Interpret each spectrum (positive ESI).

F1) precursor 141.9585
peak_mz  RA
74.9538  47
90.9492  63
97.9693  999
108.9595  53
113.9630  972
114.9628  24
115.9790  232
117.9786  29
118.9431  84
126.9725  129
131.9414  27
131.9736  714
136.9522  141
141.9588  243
Reads as inorganic or metal-containing ion. Estimated probability 0.80. Retention 11.2 min.

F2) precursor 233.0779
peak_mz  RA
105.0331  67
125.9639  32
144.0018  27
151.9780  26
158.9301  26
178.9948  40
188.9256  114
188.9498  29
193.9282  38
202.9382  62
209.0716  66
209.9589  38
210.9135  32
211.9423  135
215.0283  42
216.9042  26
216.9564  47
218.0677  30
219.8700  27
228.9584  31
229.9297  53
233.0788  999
Tentative composition C11H14NaO4+. This ion alone may not settle the call. Retention 11.2 min.

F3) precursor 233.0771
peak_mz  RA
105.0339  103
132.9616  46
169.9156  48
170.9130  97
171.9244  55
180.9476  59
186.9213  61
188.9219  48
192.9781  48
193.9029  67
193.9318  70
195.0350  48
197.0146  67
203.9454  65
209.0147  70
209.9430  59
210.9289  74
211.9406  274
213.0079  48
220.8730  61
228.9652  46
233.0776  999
Tentative composition C11H14NaO4+. This ion alone may not settle the call. Retention 11.2 min.

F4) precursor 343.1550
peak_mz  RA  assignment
85.9435  65
105.0332  283  C7H5O+
158.9898  78
163.0448  67
163.0745  999  C10H11O2+
165.0789  135
202.8687  76
227.8565  81
239.0016  78
254.8469  108
256.9399  76
268.8870  97
269.7573  65
280.9095  65
283.3479  70
296.9226  70
303.8539  146
307.3504  78
310.3571  78
320.8414  65
325.1875  70
339.2993  78
[M+H]+ of C20H22O5; probably Di(propylene glycol) dibenzoate, CC(COCC(C)OC(=O)c1ccccc1)OC(=O)c1ccccc1 or a near isomer. Estimated probability 0.75. Retention 11.3 min.
Structure candidates for C20H22O5 [M+H]+, most likely first: Di(propylene glycol) dibenzoate, CC(COCC(C)OC(=O)c1ccccc1)OC(=O)c1ccccc1, p=0.42; 3-(3-benzoyloxypropoxy)propyl benzoate, O=C(OCCCOCCCOC(=O)c1ccccc1)c1ccccc1, p=0.06; 2-(2-benzoyloxypropoxy)propyl benzoate, CC(COC(=O)c1ccccc1)OCC(C)OC(=O)c1ccccc1, p=0.05; other, p=0.47

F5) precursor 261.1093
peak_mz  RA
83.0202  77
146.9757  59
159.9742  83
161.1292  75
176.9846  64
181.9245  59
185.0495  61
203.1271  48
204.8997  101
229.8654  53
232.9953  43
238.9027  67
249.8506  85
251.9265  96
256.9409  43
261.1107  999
Tentative composition C13H18NaO4+. This ion alone may not settle the call. Retention 11.3 min.

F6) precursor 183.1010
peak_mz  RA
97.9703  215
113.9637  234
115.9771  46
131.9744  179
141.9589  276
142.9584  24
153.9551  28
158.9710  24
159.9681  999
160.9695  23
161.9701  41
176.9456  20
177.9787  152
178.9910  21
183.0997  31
Reads as inorganic or metal-containing ion. Estimated probability 0.80. Retention 11.4 min.

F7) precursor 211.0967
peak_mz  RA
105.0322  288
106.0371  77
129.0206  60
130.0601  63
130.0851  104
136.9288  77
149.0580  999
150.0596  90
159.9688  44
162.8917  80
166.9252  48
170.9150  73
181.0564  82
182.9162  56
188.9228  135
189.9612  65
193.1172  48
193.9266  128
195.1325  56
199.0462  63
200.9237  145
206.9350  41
Tentative composition C11H15O4+. Much of the strong signal is not assigned to this ion. Retention 11.4 min.

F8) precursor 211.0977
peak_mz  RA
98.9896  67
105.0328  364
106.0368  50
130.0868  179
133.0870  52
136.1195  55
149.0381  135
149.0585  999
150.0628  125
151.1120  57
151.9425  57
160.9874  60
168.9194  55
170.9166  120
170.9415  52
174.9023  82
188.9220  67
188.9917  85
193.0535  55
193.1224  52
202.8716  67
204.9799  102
Composition C11H15O4+; not identified further. This scan alone may not settle the call. Retention 11.4 min.

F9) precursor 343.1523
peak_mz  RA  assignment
95.0384  30
105.0342  196  C7H5O+
106.0351  38
114.9551  43
115.0859  30
149.0694  65
149.9832  33
163.0472  68
163.0755  999  C10H11O2+
164.0767  131
229.8679  34
251.8562  38
257.8881  30
272.0945  35
277.0591  33
280.8808  33
283.0284  35
286.8691  35
287.3607  33
288.1026  38
294.8802  30
300.8755  31
[M+H]+ of C20H22O5; a weak lead is Di(propylene glycol) dibenzoate, CC(COCC(C)OC(=O)c1ccccc1)OC(=O)c1ccccc1 or something close to it. This scan alone may not settle the call. Estimated probability 0.69. Retention 11.4 min.
Structure candidates for C20H22O5 [M+H]+, most likely first: Di(propylene glycol) dibenzoate, CC(COCC(C)OC(=O)c1ccccc1)OC(=O)c1ccccc1, p=0.46; 2-(2-benzoyloxypropoxy)propyl benzoate, CC(COC(=O)c1ccccc1)OCC(C)OC(=O)c1ccccc1, p=0.06; 3-(3-benzoyloxypropoxy)propyl benzoate, O=C(OCCCOCCCOC(=O)c1ccccc1)c1ccccc1, p=0.05; other, p=0.43

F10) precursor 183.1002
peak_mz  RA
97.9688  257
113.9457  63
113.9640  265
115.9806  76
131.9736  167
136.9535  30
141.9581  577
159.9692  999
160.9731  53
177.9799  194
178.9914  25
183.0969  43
Reads as inorganic or metal-containing ion. Estimated probability 0.80. Retention 11.4 min.

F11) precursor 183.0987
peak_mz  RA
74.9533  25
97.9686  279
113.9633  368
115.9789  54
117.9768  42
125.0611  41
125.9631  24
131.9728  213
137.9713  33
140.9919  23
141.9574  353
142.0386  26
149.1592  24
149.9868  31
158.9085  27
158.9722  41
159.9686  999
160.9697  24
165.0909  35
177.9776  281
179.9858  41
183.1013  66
Reads as inorganic or metal-containing ion. Estimated probability 0.80. Retention 11.4 min.

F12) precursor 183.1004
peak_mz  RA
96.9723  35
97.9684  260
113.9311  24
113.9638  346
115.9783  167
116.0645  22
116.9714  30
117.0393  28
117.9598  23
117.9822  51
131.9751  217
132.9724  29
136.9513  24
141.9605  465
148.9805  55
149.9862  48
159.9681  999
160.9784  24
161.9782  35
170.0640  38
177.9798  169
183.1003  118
Reads as inorganic or metal-containing ion. Estimated probability 0.80. Retention 11.5 min.

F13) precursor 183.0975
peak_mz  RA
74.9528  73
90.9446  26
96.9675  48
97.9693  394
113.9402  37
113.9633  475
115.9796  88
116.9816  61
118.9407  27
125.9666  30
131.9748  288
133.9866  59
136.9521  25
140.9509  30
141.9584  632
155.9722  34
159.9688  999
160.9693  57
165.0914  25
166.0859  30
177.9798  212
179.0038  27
Reads as inorganic or metal-containing ion. Estimated probability 0.80. Retention 11.5 min.

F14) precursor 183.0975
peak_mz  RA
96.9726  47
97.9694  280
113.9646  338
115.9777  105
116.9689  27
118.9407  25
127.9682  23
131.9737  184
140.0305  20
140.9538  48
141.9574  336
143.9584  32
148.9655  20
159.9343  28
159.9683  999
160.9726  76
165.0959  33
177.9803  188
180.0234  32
Reads as inorganic or metal-containing ion. Estimated probability 0.80. Retention 11.5 min.

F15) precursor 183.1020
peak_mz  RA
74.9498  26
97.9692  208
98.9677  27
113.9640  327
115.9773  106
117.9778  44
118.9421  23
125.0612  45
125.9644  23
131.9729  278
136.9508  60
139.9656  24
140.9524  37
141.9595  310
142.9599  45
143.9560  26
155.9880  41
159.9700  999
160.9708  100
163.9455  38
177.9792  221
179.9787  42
Reads as inorganic or metal-containing ion. Estimated probability 0.80. Retention 11.6 min.

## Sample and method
Species: Homo sapiens
Acquired on: maXis
Preparation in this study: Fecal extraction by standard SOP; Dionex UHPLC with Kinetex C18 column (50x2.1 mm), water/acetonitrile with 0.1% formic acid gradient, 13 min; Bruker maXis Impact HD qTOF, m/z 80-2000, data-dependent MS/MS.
This injection: material: feces
Data set: Danone fermentation study
